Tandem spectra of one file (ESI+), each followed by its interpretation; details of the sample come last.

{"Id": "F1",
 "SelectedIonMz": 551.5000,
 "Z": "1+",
 "peakList": {"93.0694": 1,"95.0851": [58, "C7H11+"],"97.1007": [16, "C7H13+"],"109.1008": [41, "C8H13+"],"111.1165": [7, "C8H15+"],"121.1007": [2, "C9H13+"],"123.1165": [23, "C9H15+"],"125.1323": [3, "C9H17+"],"135.1167": 2,"137.1323": [11, "C10H17+"],"151.1479": [5, "C11H19+"],"165.1637": [3, "C12H21+"],"179.1783": 1,"221.2261": [6, "C16H29+"],"239.2366": [28, "C16H31O+"],"413.3233": 1,"551.5024": [100, "precursor"]}}
Interpretation: The ion is C35H67O4+. Class: Glycerolipids. RT = 27.8 min

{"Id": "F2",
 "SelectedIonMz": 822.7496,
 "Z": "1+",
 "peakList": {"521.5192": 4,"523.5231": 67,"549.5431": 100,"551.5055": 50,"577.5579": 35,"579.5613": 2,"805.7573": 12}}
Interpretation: The ion is C51H100NO6+. This scan alone may not settle the call. RT = 27.8 min

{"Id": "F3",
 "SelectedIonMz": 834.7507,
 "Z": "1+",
 "peakList": {"535.5901": 30,"537.5587": [100, "C36H73O2+"],"538.2725": 3,"547.5751": 9,"549.5538": 23,"551.5989": 4,"561.5930": [77, "C39H77O+"],"563.5801": 33,"575.5961": 62,"577.5892": [17, "C39H77O2+"],"589.6188": 11,"799.8569": 3,"817.0774": 2,"817.8962": 16}}
Interpretation: Ion formula probably C52H100NO6+. This scan alone may not settle the call. RT = 27.6 min

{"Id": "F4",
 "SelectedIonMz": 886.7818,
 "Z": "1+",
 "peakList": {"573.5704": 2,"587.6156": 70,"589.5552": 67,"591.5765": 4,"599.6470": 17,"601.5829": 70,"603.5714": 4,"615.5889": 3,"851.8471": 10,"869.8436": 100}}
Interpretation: Ion formula probably C56H104NO6+. RT = 27.5 min

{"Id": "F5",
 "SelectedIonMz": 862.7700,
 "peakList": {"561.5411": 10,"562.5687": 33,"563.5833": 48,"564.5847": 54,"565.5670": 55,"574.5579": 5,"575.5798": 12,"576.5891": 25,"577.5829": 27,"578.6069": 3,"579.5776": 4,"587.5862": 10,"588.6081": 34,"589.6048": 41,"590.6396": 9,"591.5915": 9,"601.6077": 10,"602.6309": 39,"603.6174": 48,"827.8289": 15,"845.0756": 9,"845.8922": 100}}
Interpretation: Ion formula probably C54H102NO6+. The selected precursor is its M+2 isotope peak. RT = 27.5 min

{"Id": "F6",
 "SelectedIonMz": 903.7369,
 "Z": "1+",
 "peakList": {"577.5884": [6, "C39H77O2+"],"580.5765": 5,"597.5668": 8,"599.5529": 90,"600.5799": 5,"621.5494": 55,"623.5673": 8,"625.5676": 8,"647.5712": [100, "C43H76NaO2+"],"648.5515": 7,"885.8096": 8}}
Interpretation: Ion C57H100NaO6+, likely [M+Na]+ of C57H100O6; structure open. Class: Glycerolipids. This scan alone may not settle the call. RT = 27.6 min

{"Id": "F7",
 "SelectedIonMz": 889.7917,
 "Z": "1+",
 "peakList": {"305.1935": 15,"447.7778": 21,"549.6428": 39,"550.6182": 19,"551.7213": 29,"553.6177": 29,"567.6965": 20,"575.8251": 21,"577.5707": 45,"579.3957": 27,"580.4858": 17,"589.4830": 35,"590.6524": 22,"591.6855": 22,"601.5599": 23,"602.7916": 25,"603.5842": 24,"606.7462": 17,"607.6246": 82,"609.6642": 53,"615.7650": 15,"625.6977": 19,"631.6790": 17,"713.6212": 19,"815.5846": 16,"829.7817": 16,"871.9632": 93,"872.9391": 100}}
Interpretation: Ion formula probably C55H105N2O6+. Another ion of the same compound would help confirm this. RT = 27.8 min

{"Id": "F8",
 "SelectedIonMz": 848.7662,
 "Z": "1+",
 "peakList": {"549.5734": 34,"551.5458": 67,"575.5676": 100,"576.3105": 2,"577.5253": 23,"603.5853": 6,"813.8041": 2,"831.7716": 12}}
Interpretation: The ion is C53H102NO6+. This scan alone may not settle the call. RT = 27.8 min

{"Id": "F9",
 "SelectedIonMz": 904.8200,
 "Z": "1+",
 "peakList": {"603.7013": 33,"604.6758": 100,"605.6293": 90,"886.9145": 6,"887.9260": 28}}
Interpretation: The ion is C57H108NO6+. The selected precursor is its M+2 isotope peak. RT = 28.2 min

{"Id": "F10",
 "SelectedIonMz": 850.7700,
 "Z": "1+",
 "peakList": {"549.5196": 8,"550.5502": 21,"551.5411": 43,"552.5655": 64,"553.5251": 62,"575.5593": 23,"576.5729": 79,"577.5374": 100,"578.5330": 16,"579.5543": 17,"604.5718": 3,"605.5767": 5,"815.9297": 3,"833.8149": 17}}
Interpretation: Ion formula probably C53H102NO6+. The selected precursor is its M+2 isotope peak. RT = 27.8 min

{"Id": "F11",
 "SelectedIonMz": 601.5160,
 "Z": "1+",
 "peakList": {"93.0694": [11, "C7H9+"],"95.0851": [46, "C7H11+"],"97.1007": [15, "C7H13+"],"107.0852": [11, "C8H11+"],"109.1008": [32, "C8H13+"],"111.1165": [7, "C8H15+"],"119.0853": [4, "C9H11+"],"121.1009": [24, "C9H13+"],"123.1165": [19, "C9H15+"],"133.1009": [7, "C10H13+"],"135.1166": [24, "C10H15+"],"137.1323": [10, "C10H17+"],"147.1166": [6, "C11H15+"],"149.1322": [14, "C11H17+"],"151.1479": [6, "C11H19+"],"153.1270": [4, "C10H17O+"],"161.1322": [8, "C12H17+"],"163.1478": [9, "C12H19+"],"165.1635": [4, "C12H21+"],"175.1478": [6, "C13H19+"],"177.1635": [4, "C13H21+"],"245.2259": [7, "C18H29+"],"247.2416": [8, "C18H31+"],"263.2365": [22, "C18H31O+"],"265.2520": [18, "C18H33O+"],"527.4817": [3, "C36H63O2+"],"545.4924": [6, "C36H65O3+"],"601.5179": [100, "precursor"]}}
Interpretation: Ion C39H69O4+, likely [M+H-H2O]+ of C39H70O5; structure open. RT = 27.7 min

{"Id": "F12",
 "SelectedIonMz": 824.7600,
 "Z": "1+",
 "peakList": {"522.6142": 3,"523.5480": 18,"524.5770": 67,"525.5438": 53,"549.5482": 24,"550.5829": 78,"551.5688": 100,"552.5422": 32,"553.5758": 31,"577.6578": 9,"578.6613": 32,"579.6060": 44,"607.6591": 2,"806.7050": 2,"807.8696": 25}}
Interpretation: Ion formula probably C51H100NO6+. The selected precursor is its M+2 isotope peak. RT = 27.8 min

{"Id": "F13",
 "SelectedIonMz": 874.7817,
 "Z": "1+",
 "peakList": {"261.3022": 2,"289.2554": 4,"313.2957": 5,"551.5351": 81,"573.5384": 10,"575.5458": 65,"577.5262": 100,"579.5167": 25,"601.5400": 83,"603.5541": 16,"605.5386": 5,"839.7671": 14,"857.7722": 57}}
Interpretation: Ion formula probably C55H104NO6+. RT = 28.0 min

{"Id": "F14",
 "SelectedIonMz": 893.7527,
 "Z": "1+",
 "peakList": {"95.0851": [2, "C7H11+"],"109.1009": [1, "C8H13+"],"123.1167": [1, "C9H15+"],"135.1166": [1, "C10H15+"],"262.2523": 1,"264.2680": 13,"265.2519": [1, "C18H33O+"],"392.3878": 1,"575.5021": 1,"589.5187": [9, "C38H69O4+"],"590.5220": 3,"591.5343": [8, "C38H71O4+"],"592.5377": 3,"597.4844": 1,"601.5181": [7, "C39H69O4+"],"602.5215": 2,"603.5335": 2,"611.4999": 12,"612.5036": 4,"613.5153": 8,"614.5195": 2,"614.6219": 2,"615.5341": [1, "C40H71O4+"],"623.5003": [10, "C39H68NaO4+"],"624.5031": 3,"625.5144": [2, "C39H70NaO4+"],"637.5165": [2, "C40H70NaO4+"],"893.7560": [100, "precursor"]}}
Interpretation: The ion is C56H102NaO6+. Class: Glycerolipids. RT = 28.1 min

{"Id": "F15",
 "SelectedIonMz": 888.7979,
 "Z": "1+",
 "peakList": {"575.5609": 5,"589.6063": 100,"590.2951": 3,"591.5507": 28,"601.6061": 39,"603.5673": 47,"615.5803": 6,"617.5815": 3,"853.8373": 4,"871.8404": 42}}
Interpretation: Ion formula probably C56H106NO6+. Some main peaks are unassigned, so the spectrum may be mixed. RT = 27.9 min

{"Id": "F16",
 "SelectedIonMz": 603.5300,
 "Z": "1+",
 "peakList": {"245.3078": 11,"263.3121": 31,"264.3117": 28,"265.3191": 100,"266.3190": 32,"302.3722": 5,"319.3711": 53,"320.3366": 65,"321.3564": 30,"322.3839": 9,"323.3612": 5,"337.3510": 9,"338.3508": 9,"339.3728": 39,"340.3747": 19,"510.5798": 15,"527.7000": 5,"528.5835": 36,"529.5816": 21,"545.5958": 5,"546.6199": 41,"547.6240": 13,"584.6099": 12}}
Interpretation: Ion formula probably C39H71O4+. This scan alone may not settle the call. RT = 27.8 min

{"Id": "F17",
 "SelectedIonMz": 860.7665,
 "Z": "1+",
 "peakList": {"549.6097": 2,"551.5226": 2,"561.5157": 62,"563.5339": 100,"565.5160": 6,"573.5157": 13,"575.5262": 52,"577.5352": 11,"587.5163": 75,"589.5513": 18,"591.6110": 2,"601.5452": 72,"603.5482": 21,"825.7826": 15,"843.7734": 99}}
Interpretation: Ion formula probably C54H102NO6+. RT = 27.6 min

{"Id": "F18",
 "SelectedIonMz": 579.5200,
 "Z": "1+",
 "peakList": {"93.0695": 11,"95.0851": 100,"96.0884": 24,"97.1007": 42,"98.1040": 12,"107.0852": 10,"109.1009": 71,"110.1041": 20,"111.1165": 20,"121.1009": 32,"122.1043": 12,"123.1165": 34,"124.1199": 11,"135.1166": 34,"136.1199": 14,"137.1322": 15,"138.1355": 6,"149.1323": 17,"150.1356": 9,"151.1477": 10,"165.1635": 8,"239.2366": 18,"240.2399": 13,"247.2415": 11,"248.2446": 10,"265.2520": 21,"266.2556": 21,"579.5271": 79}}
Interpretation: Small ions: 165.1635 C12H21+, 151.1477 C11H19+, 149.1323 C11H17+, 137.1322 C10H17+, 135.1166 C10H15+, 123.1165 C9H15+, 121.1009 C9H13+, 111.1165 C8H15+, 109.1009 C8H13+, 107.0852 C8H11+, 97.1007 C7H13+, 95.0851 C7H11+, 93.0695 C7H9+. RT = 28.3 min

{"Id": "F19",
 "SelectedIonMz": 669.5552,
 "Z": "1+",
 "peakList": {"95.0852": 2,"109.1010": 2,"135.1166": 3,"147.1167": [6, "C11H15+"],"149.1325": 3,"161.1323": [5, "C12H17+"],"175.1479": 3,"301.2135": [100, "C18H30NaO2+"],"369.3511": [14, "C27H45+"],"669.5573": [81, "precursor"]}}
Interpretation: Tentatively the lipid CE 18:3 (C45H74O2, [M+Na]+). RT = 28.1 min

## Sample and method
Mass spectrometer: LTQ Velos ETD
Method: LC-MS/MS lipidomics positive mode
Run type: pooled QC
Project: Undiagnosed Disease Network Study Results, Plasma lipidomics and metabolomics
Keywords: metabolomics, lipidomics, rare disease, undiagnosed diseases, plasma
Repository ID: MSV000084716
